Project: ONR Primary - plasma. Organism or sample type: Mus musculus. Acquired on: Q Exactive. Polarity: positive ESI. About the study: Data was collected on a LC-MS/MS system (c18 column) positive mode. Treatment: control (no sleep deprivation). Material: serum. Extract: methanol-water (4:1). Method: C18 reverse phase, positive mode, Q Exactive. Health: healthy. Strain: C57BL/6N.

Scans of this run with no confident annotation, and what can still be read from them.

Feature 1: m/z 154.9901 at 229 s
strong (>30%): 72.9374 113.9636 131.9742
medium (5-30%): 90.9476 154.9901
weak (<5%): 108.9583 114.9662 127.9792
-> Likely inorganic or metal-containing ion. Confidence 0.80.

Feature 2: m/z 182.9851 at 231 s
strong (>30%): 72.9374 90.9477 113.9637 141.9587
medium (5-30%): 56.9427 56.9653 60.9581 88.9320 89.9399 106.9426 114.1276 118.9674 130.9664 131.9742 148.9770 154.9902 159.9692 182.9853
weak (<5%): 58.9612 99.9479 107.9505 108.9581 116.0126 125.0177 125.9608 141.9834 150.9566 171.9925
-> Likely inorganic or metal-containing ion. Confidence 0.80.

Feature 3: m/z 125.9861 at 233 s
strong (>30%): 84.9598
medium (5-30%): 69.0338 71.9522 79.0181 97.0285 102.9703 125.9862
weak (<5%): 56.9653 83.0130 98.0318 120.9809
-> Likely inorganic or metal-containing ion. Confidence 0.80.

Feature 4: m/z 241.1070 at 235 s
strong (>30%): 58.0656 125.0233 [C6H5O3+] 167.0341 [C8H7O4+ (loss of C4H10O)] 167.1432
medium (5-30%): 81.0702 [C6H9+] 83.0491 [C5H7O+] 93.0699 [C7H9+] 95.0857 [C7H11+] 97.0650 [C6H9O+] 111.0443 [C6H7O2+] 123.1168 [C9H15+] 149.1330 223.1333
weak (<5%): 55.0182 57.0705 67.0547 71.0493 97.0287 97.1011 107.0855 [C8H11+] 109.1016 121.1009 [C9H13+] 195.1379 199.9975 200.2002 205.1230 206.2323 213.1351
-> Ion C12H17O5+, likely [M+H]+ of C12H16O5; structure open. Confidence 0.77.
Structure candidates for C12H16O5 [M+H]+, most likely first: Irpexin K, CCCCOC(=O)CCc1ccc(C(=O)O)o1, p=0.11 | other, p=0.89

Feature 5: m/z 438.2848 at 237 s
strong (>30%): 274.2164 [C18H28NO+] 438.2848 [C24H40NO6+ (precursor)]
medium (5-30%): 275.2193 292.2263 [C18H30NO2+]
weak (<5%): 69.0341 83.0492 89.0597 293.2285 420.2726
-> Best ion formula, uncertain: C24H40NO6+. Confidence 0.57.

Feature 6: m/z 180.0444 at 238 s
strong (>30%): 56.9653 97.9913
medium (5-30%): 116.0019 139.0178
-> Likely calcium adduct ion: CaC6H10N3O+. Confidence 0.94.

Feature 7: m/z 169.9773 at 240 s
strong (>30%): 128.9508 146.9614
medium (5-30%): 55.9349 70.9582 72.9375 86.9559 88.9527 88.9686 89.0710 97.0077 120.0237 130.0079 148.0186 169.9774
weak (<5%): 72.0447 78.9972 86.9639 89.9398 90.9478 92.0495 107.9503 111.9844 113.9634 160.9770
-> Likely inorganic or metal-containing ion. Confidence 0.80.

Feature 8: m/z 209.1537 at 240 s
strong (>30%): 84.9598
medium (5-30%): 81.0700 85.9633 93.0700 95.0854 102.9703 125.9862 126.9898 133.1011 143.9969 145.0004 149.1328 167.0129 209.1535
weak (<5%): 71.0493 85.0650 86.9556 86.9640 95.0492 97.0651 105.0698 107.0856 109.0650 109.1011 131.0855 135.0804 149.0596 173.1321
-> Ion formula C13H21O2+; adduct and structure open. A better scan would help confirm this. Some main peaks are unassigned, so the spectrum may be mixed.

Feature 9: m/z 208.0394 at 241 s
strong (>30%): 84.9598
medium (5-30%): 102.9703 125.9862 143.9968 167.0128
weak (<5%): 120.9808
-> Likely calcium adduct ion: CaC7H10N3O2+. Confidence 0.80.

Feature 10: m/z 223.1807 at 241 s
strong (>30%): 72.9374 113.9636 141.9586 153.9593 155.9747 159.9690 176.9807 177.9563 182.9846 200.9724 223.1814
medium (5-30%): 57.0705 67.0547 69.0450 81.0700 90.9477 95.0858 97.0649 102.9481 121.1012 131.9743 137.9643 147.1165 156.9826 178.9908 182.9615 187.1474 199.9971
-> Best ion formula, uncertain: C13H23N2O+. Some main peaks are unassigned, so the spectrum may be mixed.

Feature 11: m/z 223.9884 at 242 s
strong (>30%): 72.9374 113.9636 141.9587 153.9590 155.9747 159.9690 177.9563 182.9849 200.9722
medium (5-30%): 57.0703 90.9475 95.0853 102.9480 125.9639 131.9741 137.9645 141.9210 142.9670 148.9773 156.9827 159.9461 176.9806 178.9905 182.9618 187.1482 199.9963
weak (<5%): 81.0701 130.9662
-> Likely inorganic or metal-containing ion. Confidence 0.80.

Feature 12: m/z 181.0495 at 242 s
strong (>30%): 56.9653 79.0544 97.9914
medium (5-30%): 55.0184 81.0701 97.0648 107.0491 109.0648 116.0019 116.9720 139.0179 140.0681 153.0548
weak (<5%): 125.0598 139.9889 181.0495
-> Best ion formula, uncertain: C9H9O4+. This spectrum alone may not be enough to confirm it. Some main peaks are unassigned, so the spectrum may be mixed.

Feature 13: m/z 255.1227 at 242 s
strong (>30%): 109.0648 [C7H9O+] 181.0496 [C9H9O4+ (loss of C4H10O)] 213.1459
medium (5-30%): 57.0703 [C4H9+] 69.0700 [C5H9+] 71.0494 [C4H7O+] 71.0856 [C5H11+] 79.0545 [C6H7+] 81.0700 [C6H9+] 84.9597 95.0856 [C7H11+] 97.0648 [C6H9O+] 98.9753 99.0805 [C6H11O+] 107.0495 [C7H7O+] 109.1013 [C8H13+] 125.0592 [C7H9O2+] 137.0597 [C8H9O2+] 153.0548 [C8H9O3+] 155.0698 [C8H11O3+] 155.1070 [C9H15O2+] 158.9287 176.9380 204.9342 219.1376 232.9284 237.1484 250.9383
-> Ion C13H19O5+, likely [M+H]+ of C13H18O5; structure open. A better scan would help confirm this. Confidence 0.72.

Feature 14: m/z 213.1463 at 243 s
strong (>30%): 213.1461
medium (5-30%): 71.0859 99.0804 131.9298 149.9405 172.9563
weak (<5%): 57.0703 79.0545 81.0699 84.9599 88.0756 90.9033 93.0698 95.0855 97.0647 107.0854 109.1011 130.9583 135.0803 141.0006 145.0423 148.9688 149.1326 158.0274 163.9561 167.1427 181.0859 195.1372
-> Likely inorganic or metal-containing ion. A better scan would help confirm this. Confidence 0.78.

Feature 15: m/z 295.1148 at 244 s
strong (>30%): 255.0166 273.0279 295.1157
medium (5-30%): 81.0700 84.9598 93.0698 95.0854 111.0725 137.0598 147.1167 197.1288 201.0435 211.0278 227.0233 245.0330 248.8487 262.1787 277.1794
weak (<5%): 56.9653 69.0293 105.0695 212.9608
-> Fragments with one fitting formula: 105.0695 C8H9+, 95.0854 C7H11+, 93.0698 C7H9+, 81.0700 C6H9+. Formula: undetermined. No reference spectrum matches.

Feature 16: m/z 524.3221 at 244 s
strong (>30%): 360.2533 [C22H34NO3+] 524.3218 [C28H46NO8+ (precursor)]
medium (5-30%): 89.0598 133.0856 328.2260 [C21H30NO2+]
weak (<5%): 59.9183 73.0287 [C3H5O2+] 77.0239 80.9577 87.0442 [C4H7O2+] 111.0424 177.1123 296.8470 332.2589 [C21H34NO2+] 344.0985 361.2566 378.2632 [C22H36NO4+] 481.8320
-> Best ion formula, uncertain: C28H46NO8+. Confidence 0.64.

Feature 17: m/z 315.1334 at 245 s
strong (>30%): 226.0741 [C13H10N2O2+•] 241.0974 [C14H13N2O2+ (loss of C3H6O2)] 255.1124 [C15H15N2O2+ (loss of C2H4O2)] 283.1070 [C16H15N2O3+ (loss of CH4O)]
medium (5-30%): 55.0185 [C3H3O+] 67.0549 [C5H7+] 69.0239 84.9599 130.0496 [C5H8NO3+] 229.0971 [C13H13N2O2+ (loss of C4H6O2)] 240.0877 242.0985 273.0641 275.1152 [C15H17NO4+•] 315.1297
weak (<5%): 71.9042
-> Ion C17H19N2O4+, likely [M+H]+ of C17H18N2O4; structure open. A better scan would help confirm this. Confidence 0.73.

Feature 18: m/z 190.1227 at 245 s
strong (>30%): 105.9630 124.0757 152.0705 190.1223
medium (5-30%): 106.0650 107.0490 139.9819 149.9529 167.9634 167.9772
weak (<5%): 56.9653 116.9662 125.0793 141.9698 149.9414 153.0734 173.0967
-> Best ion formula, uncertain: C12H16NO+. This spectrum alone may not be enough to confirm it.

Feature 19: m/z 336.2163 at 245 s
strong (>30%): 304.1899 [C18H26NO3+ (loss of CH4O)] 336.2169 [C19H30NO4+ (precursor)]
weak (<5%): 67.0542 [C5H7+] 71.0339 84.9597 132.8488 148.0764 [C9H10NO+] 204.2226 253.1919 273.0285 276.1936 305.1938 313.1329 318.2056 [C19H28NO3+ (loss of H2O)] 324.9939
-> Ion C19H30NO4+, likely [M+H]+ of C19H29NO4; structure open. A better scan would help confirm this. Confidence 0.79.
Structure candidates for C19H29NO4 [M+H]+, most likely first: CCCC(=O)C1=C(N2CCCCC2)CC(C)(C)C(C(=O)OC)C1=O, p=0.09 | COC1CCC2CC3C4CC5OCOC5CC4CCN3CC2C1=O, p=0.05 | COC1CCC2CC3N(C)CCC45C(OC1C24)C(=O)CC(C)C35O, p=0.03 | other, p=0.83
